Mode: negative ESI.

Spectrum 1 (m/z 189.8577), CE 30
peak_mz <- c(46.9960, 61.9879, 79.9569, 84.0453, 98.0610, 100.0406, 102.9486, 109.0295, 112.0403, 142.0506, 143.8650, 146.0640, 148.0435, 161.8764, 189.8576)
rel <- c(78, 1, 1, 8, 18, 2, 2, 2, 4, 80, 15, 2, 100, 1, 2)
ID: Reads as inorganic or metal-containing ion. This scan alone may not settle the call. Estimated probability 0.78. The spectrum may be mixed. Retention 3.3 min.

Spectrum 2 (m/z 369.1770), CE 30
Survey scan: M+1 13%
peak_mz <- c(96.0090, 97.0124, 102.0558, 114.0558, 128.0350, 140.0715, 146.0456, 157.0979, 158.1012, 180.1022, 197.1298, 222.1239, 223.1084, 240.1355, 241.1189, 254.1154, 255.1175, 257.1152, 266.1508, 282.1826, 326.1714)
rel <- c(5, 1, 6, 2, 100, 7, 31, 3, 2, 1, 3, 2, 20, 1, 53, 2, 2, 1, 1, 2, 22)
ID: Tentative composition C16H25N4O6-. Estimated probability 0.51. Retention 3.3 min.
Annotated peaks: 96.0090 C4H2NO2-; 102.0558 C4H8NO2-; 128.0350 C5H6NO3-; 140.0715 C7H10NO2-; 146.0456 C5H8NO4-; 223.1084 C11H15N2O3-; 241.1189 C11H17N2O4-; 326.1714 C15H24N3O5- (loss of HNCO)

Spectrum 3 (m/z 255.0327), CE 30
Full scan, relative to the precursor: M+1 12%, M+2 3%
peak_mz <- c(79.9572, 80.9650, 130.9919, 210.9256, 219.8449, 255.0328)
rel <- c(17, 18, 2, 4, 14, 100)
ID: Likely formula C11H12O5S ([M-H]-, ion C11H11O5S-). Estimated probability 0.73. Retention 3.3 min.
Annotated peaks: 80.9650 HO3S-; 255.0328 C11H11O5S- (precursor)
Structure candidates for C11H12O5S [M-H]-, most likely first: 1,4-dihydroxy-2-methyl-3H-naphthalene-2-sulfonic acid, CC1(S(=O)(=O)O)CC(O)=c2ccccc2=C1O: 0.05; 2-methoxycarbonyl-3-phenylprop-2-ene-1-sulfonic acid, COC(=O)C(=Cc1ccccc1)CS(=O)(=O)O: 0.04; O=S(=O)(O)C1=COC=C(CC2=CC=CCC2)O1: 0.03; something else: 0.88

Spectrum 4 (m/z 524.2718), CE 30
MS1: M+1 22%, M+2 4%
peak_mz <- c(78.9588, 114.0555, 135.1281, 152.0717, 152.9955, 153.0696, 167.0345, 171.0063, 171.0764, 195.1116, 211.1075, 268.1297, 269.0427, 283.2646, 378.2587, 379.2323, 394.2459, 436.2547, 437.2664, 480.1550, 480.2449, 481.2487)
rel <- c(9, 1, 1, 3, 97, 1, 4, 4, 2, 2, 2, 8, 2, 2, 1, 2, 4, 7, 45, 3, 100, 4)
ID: Likely formula C24H39N5O8 ([M-H]-, ion C24H38N5O8-). Retention 3.4 min.

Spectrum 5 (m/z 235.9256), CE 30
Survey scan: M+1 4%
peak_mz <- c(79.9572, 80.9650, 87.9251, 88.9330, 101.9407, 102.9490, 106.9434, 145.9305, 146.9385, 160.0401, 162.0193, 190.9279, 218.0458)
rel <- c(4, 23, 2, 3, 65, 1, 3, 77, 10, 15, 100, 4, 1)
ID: Reads as inorganic or metal-containing ion. Estimated probability 0.80. Retention 3.4 min.

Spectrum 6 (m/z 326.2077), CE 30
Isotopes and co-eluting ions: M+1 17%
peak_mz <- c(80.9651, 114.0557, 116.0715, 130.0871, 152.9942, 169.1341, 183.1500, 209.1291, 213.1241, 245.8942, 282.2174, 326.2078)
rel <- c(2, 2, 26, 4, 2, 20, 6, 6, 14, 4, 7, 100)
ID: Likely formula C16H29N3O4 ([M-H]-, ion C16H28N3O4-). Estimated probability 0.96. Retention 3.4 min.
Annotated peaks: 114.0557 C5H8NO2-; 116.0715 C5H10NO2-; 130.0871 C6H12NO2-; 169.1341 C9H17N2O-; 183.1500 C10H19N2O-; 209.1291 C11H17N2O2-; 213.1241 C10H17N2O3-; 282.2174 C15H28N3O2- (loss of CO2); 326.2078 C16H28N3O4- (precursor)
Structure candidates for C16H29N3O4 [M-H]-, most likely first: Ile-Pro-Val, CCC(C)C(N)C(=O)N1CCCC1C(=O)NC(C(=O)O)C(C)C: 0.18; Leu-Pro-Val, CC(C)CC(N)C(=O)N1CCCC1C(=O)NC(C(=O)O)C(C)C: 0.04; something else: 0.78

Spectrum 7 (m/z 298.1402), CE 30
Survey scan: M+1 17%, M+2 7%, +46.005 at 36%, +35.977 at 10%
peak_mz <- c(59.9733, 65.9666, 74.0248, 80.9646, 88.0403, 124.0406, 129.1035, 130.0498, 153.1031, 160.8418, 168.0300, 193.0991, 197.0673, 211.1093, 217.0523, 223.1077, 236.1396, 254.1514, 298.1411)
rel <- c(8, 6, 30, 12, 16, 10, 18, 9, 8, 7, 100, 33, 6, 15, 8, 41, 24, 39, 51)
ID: Likely formula C13H21N3O5 ([M-H]-, ion C13H20N3O5-). Estimated probability 0.82. Retention 3.4 min.
Annotated peaks: 74.0248 C2H4NO2-; 88.0403 C3H6NO2-; 124.0406 C6H6NO2-; 129.1035 C6H13N2O-; 130.0498 C5H8NO3-; 153.1031 C8H13N2O-; 168.0300 C7H6NO4-; 211.1093 C10H15N2O3- (loss of C3H5NO2); 223.1077 C11H15N2O3- (loss of C2H5NO2); 236.1396 C12H18N3O2- (loss of CH2O3); 254.1514 C12H20N3O3- (loss of CO2); 298.1411 C13H20N3O5- (precursor)

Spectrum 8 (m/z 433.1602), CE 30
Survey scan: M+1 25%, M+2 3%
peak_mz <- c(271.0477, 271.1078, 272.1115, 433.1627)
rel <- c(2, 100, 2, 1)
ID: Tentative composition C21H25N2O8-. Estimated probability 0.64. Retention 3.5 min.
Annotated peaks: 271.1078 C15H15N2O3-; 433.1627 C21H25N2O8- (precursor)

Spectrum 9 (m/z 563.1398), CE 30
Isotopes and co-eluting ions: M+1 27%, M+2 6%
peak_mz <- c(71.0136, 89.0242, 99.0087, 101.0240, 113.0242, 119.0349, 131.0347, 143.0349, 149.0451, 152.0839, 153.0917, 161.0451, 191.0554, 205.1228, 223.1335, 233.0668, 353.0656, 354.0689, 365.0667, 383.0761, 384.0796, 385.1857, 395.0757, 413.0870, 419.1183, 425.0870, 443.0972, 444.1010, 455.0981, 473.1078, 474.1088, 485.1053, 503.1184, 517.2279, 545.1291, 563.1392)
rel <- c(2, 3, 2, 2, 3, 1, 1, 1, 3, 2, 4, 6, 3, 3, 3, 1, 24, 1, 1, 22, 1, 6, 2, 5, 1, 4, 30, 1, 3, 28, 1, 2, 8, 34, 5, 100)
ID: The ion is C26H27O14-. Estimated probability 1.00. Retention 3.5 min.
Annotated peaks: 71.0136 C3H3O2-; 89.0242 C3H5O3-; 99.0087 C4H3O3-; 101.0240 C4H5O3-; 113.0242 C5H5O3-; 149.0451 C5H9O5-; 153.0917 C9H13O2-; 161.0451 C6H9O5-; 191.0554 C7H11O6-; 205.1228 C13H17O2-; 223.1335 C13H19O3-; 353.0656 C19H13O7-; 383.0761 C20H15O8-; 395.0757 C21H15O8-; 413.0870 C21H17O9-; 425.0870 C22H17O9-; 443.0972 C22H19O10-; 455.0981 C23H19O10-; 473.1078 C23H21O11- (loss of C3H6O3); 503.1184 C24H23O12- (loss of C2H4O2); 545.1291 C26H25O13- (loss of H2O); 563.1392 C26H27O14- (precursor)

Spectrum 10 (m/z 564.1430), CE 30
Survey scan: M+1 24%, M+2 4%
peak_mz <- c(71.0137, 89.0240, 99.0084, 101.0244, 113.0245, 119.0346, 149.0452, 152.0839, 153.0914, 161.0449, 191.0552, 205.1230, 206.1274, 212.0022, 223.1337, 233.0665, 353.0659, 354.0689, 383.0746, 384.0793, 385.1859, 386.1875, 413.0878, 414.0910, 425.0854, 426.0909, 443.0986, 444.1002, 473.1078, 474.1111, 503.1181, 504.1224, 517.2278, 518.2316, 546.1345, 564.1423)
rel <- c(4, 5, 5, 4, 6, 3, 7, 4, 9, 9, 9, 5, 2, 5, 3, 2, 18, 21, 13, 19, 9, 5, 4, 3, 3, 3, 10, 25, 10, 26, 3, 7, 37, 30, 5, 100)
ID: The ion is C26H27O14-. The selected precursor is its M+1 isotope peak. Retention 3.5 min.

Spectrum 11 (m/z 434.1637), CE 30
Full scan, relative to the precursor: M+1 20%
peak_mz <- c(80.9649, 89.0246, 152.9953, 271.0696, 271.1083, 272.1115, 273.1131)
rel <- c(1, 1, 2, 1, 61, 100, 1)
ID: Losses from the precursor: C6H10O5 to 272.1115. Ranked ion formulas (unconfirmed): C22H28NO6S- (score 0.33, explains 89%). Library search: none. Retention 3.5 min.

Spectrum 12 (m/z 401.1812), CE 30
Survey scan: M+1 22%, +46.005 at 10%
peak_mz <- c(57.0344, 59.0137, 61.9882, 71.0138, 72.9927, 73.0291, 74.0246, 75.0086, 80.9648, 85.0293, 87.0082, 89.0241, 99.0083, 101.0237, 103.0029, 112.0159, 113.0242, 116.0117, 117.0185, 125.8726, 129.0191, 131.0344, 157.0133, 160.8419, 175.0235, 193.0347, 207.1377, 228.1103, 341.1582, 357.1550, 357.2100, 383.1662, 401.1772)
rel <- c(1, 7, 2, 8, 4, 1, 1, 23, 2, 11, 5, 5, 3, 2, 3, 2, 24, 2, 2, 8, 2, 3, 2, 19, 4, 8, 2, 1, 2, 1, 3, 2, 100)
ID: No formula scored well. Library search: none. Retention 3.5 min.

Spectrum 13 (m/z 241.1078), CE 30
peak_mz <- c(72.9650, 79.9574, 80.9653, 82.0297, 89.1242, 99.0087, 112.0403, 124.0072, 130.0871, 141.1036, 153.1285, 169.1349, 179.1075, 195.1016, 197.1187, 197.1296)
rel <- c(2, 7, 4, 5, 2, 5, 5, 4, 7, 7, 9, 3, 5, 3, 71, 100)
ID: The ion is C12H17O5-. This scan alone may not settle the call. The spectrum may be mixed. Retention 3.5 min.

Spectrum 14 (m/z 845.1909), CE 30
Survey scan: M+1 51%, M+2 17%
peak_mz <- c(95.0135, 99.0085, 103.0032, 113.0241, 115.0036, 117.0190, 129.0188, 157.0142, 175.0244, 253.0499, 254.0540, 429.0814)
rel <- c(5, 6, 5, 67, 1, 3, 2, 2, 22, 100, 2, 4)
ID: No formula scored well. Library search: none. Retention 3.5 min.

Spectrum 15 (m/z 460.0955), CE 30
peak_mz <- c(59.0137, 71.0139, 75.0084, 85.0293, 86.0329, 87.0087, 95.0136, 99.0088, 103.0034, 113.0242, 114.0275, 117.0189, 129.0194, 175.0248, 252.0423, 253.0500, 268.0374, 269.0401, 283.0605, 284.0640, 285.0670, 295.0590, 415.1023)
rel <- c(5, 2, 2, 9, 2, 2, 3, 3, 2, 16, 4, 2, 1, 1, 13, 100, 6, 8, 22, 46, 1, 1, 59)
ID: Likely formula C22H20O11 ([M-H]-, ion C22H19O11-). The selected precursor is its M+1 isotope peak. Estimated probability 0.92. Retention 3.6 min.

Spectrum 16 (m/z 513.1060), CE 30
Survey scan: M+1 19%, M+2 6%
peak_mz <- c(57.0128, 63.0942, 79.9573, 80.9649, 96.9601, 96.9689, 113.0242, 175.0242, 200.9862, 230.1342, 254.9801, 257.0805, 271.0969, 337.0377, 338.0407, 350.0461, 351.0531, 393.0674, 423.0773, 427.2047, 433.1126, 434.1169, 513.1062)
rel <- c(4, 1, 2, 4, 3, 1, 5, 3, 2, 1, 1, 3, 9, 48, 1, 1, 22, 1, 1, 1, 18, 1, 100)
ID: Losses from the precursor: C6H10O5 to 351.0531. No formula scored well. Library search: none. Retention 3.6 min.

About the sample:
Organism: Mus musculus
Instrument: Thermo Orbitrap Exploris 120
Dose: 12 mg/kg
Strain: C57BL/6J
Material: ileal contents
Extract: 80% methanol-water
Treatment: sodium fluoride (gavage)
Time: 8 weeks
Data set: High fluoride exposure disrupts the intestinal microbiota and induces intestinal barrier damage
